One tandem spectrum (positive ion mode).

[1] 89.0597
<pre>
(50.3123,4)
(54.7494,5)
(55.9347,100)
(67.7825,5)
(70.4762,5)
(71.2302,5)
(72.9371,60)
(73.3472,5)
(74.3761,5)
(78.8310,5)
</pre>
The ion is C4H9O2+. This scan alone may not settle the call. Much of the strong signal is not assigned to this ion. Eluted at 410 s.

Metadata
Organism: Homo sapiens
Instrument: Q Exactive
Study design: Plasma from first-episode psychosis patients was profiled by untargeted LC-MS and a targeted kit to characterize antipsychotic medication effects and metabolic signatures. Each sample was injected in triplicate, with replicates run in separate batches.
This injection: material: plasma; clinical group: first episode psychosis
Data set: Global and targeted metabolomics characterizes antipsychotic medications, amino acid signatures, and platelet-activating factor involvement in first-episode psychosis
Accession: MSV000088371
